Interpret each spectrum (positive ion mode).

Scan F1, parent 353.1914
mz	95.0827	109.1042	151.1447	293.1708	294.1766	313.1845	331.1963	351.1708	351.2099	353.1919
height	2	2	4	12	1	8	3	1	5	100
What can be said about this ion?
Precursor loses C2H4O2 to 293.1708. Tentative composition C17H30NaO6+. This scan alone may not settle the call. RT = 338 s

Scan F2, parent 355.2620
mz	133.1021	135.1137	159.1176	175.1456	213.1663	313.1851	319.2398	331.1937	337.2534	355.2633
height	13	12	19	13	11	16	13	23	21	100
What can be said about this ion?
Precursor loses 2 H2O to 319.2398. Composition C24H35O2+; not identified further. This scan alone may not settle the call. RT = 330 s

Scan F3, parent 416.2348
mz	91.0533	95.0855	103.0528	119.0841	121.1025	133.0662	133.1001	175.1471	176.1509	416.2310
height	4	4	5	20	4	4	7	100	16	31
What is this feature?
[M+H]+ of C23H33N3O2S; best candidate, uncertain: Cc1cc(C(C)(C)C)cc(C)c1CN1CCN(c2ccc(S(N)(=O)=O)cc2)CC1. Estimated probability 0.51. RT = 332 s.
Candidates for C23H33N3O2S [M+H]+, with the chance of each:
Cc1cc(C(C)(C)C)cc(C)c1CN1CCN(c2ccc(S(N)(=O)=O)cc2)CC1 (0.51)
something else (0.49)

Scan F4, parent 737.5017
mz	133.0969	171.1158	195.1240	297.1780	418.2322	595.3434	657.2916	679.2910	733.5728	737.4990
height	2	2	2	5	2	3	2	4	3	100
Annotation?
Composition C36H74NaO13+; not identified further. Another ion of the same compound would help confirm this. RT = 337 s

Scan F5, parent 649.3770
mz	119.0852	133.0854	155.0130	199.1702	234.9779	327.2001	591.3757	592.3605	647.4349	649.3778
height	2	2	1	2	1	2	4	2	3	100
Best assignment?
Tentative composition C30H58NaO13+. This scan alone may not settle the call. RT = 344 s

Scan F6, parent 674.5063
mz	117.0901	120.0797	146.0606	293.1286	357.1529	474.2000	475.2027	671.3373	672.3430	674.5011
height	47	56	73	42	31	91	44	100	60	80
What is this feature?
Tentative composition C33H72NO12+. This scan alone may not settle the call. RT = 322 s

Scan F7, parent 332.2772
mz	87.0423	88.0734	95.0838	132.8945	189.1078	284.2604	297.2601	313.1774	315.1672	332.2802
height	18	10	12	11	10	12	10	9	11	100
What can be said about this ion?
Tentative composition C18H38NO4+. The call may need more than this one scan. RT = 323 s

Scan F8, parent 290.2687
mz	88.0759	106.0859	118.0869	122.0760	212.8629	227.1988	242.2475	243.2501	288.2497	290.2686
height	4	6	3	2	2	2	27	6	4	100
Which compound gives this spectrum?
Composition C16H36NO3+; not identified further. This scan alone may not settle the call. Estimated probability 0.95. RT = 320 s.
Candidates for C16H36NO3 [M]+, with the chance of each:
dodecyl-hydroxy-bis(2-hydroxyethyl)azanium, CCCCCCCCCCCC[N+](O)(CCO)CCO (0.30)
something else (0.70)

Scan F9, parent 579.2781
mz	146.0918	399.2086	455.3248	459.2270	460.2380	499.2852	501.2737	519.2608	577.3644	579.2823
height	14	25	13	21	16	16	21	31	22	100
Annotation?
Not annotated. RT = 328 s

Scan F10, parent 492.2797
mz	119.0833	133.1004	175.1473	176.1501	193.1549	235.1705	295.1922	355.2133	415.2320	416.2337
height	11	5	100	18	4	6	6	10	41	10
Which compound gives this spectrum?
Ion C23H42NO10+, likely [M+NH4]+ of C23H38O10; structure open. Class: Carboxylic acids and derivatives. Estimated probability 0.85. RT = 332 s.
Candidates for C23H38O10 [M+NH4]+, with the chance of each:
(4,6,7,9-tetraacetyloxy-5-propyldecan-2-yl) acetate, CCCC(C(CC(C)OC(C)=O)OC(C)=O)C(OC(C)=O)C(CC(C)OC(C)=O)OC(C)=O (0.09)
CCCC(CC(CC(CC(CC(C)OC(C)=O)OC(C)=O)OC(C)=O)OC(C)=O)OC(C)=O (in silico) (0.05)
something else (0.86)

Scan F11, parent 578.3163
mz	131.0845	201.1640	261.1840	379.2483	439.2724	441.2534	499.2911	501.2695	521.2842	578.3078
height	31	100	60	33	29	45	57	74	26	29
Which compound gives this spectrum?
Tentative composition C27H48NO12+. This scan alone may not settle the call. Estimated probability 0.79. RT = 334 s

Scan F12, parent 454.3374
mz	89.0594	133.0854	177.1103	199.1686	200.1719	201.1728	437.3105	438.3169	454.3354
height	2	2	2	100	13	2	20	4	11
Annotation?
Precursor loses NH3 to 437.3105. [M+NH4]+ of C22H44O8, probably CCCCCCCCCC(=O)OCCOCCOCCOCCOCCOCCO. Class: Fatty Acyls. Estimated probability 0.77. RT = 341 s.
Candidates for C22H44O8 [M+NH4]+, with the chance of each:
CCCCCCCCCC(=O)OCCOCCOCCOCCOCCOCCO (0.77)
something else (0.23)

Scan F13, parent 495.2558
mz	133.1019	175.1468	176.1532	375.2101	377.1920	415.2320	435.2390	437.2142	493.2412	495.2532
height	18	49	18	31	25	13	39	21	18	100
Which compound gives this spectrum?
Tentative composition C26H39O9+. This scan alone may not settle the call. RT = 326 s

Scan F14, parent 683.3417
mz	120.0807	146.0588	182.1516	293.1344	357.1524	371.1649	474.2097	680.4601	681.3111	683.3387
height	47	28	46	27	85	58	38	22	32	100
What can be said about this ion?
Fragments with one fitting formula: 120.0807 C8H10N+. Commonly read as 120.0807 (phenylalanine immonium), though other structures fit. RT = 333 s

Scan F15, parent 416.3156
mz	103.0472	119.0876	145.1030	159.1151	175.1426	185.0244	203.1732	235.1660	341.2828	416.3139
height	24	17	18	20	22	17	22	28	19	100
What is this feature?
Precursor loses C2H5NO2 to 341.2828. Fragments: 341.2828 C24H37O+, 159.1151 C12H15+. Tentative composition C26H42NO3+. RT = 324 s

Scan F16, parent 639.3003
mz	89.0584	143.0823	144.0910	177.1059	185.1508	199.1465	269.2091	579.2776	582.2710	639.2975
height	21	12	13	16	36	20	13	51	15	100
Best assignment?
Precursor loses C2H4O2 to 579.2776. Fragments with one fitting formula: 89.0584 C4H9O2+. Commonly read as 89.0584 (polyethylene glycol unit), though other structures fit. RT = 324 s

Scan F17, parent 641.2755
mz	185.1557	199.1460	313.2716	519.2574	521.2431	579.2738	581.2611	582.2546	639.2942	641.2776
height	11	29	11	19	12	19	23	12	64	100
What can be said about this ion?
Tentative composition C29H46NaO14+. This scan alone may not settle the call. RT = 323 s

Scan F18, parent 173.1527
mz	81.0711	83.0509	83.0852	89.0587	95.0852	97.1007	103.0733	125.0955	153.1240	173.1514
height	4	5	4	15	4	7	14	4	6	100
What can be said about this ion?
Peaks explained: 125.0955 C8H13O+, 97.1007 C7H13+, 83.0852 C6H11+. Ion C10H21O2+, likely [M+H]+ of C10H20O2; structure open. RT = 335 s

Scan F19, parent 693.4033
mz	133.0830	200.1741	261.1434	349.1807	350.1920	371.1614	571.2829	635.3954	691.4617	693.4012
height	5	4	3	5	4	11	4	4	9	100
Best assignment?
Tentative composition C32H62NaO14+. Another ion of the same compound would help confirm this. RT = 345 s

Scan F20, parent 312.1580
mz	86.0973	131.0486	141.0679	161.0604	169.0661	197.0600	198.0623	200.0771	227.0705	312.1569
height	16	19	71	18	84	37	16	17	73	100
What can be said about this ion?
Composition C19H22NO3+; not identified further. RT = 332 s

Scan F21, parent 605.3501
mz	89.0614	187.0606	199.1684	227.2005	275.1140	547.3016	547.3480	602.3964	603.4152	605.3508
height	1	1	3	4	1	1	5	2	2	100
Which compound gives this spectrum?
Tentative composition C28H54NaO12+. This scan alone may not settle the call. RT = 344 s

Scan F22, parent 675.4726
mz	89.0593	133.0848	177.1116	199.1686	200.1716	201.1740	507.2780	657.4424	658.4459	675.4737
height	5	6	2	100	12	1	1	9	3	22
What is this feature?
[M+NH4]+ of C32H64O13; best candidate, uncertain: CCCCCCCCCC(=O)OCCOCCOCCOCCOCCOCCOCCOCCOCCOCCOCCO. What was isolated is the M+1 isotope of that ion. Estimated probability 0.52. RT = 342 s

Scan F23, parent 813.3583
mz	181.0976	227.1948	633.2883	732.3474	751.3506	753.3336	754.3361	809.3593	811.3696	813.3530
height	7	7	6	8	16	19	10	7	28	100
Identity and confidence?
Precursor loses C2H4O2 to 753.3336. RT = 338 s

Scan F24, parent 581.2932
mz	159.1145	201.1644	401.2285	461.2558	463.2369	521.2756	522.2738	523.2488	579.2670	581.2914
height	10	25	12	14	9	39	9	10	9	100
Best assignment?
Precursor loses C6H12O6 to 401.2285. Tentative composition C28H46NaO11+. This scan alone may not settle the call. RT = 337 s

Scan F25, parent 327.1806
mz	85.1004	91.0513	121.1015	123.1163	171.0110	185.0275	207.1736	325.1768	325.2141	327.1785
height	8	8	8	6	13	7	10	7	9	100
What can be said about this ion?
Fragments with one fitting formula: 123.1163 C9H15+, 121.1015 C9H13+, 85.1004 C6H13+. RT = 333 s

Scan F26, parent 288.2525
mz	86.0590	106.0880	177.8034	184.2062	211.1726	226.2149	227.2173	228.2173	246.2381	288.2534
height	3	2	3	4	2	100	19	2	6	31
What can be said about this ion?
Ion C16H34NO3+, likely [M+H]+ of C16H33NO3; structure open. This scan alone may not settle the call. Estimated probability 0.86. RT = 325 s.
Candidates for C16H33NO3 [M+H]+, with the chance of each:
Lauryl diethanolamide, CCCCCCCCCCCC(=O)N(CCO)CCO (0.30)
N-[2-(2-hydroxyethoxy)ethyl]dodecanamide, CCCCCCCCCCCC(=O)NCCOCCO (0.11)
N-decyl-4-(2-hydroxyethoxy)butanamide, CCCCCCCCCCNC(=O)CCCOCCO (0.03)
11-(2-hydroxyethoxy)-N-propylundecanamide, CCCNC(=O)CCCCCCCCCCOCCO (0.03)
something else (0.53)

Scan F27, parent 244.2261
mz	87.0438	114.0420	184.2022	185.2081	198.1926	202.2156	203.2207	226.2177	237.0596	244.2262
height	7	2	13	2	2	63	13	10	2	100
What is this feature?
Precursor loses C2H2O to 202.2156. [M+H]+ of C14H29NO2; probably N-lauroylethanolamine, CCCCCCCCCCCC(=O)NCCO or a near isomer. This scan alone may not settle the call. Estimated probability 0.78. RT = 322 s.
Candidates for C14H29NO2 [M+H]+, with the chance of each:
N-lauroylethanolamine, CCCCCCCCCCCC(=O)NCCO (0.78)
something else (0.22)

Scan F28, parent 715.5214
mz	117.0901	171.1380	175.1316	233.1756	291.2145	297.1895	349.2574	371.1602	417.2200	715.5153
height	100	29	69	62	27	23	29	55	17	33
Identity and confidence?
[M+H]+ of C36H74O13, probably PPG (12), CC(O)COC(C)COC(C)COC(C)COC(C)COC(C)COC(C)COC(C)COC(C)COC(C)COC(C)COC(C)CO. Class: Organooxygen compounds. This scan alone may not settle the call. Estimated probability 0.77. RT = 337 s.
Candidates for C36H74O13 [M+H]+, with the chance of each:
PPG (12), CC(O)COC(C)COC(C)COC(C)COC(C)COC(C)COC(C)COC(C)COC(C)COC(C)COC(C)COC(C)CO (0.77)
something else (0.23)

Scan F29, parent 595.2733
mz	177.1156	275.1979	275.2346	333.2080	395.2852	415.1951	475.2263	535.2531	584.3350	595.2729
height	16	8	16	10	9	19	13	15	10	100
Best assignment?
Precursor loses C2H4O2 to 535.2531. Tentative composition C28H44NaO12+. This scan alone may not settle the call. RT = 335 s

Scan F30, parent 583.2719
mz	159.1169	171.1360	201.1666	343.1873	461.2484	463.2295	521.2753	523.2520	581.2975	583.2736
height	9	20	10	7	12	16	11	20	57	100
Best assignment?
Precursor loses C2H4O2 to 523.2520. Tentative composition C27H44NaO12+. This scan alone may not settle the call. RT = 334 s

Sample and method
Source: Homo sapiens
MS platform: maXis impact HD
Extract: 90% ethanol-water
Material: stool (fecal swab)
Method: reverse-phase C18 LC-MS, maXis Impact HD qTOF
Dataset: American Gut Phase 1 - Metabolomics
MassIVE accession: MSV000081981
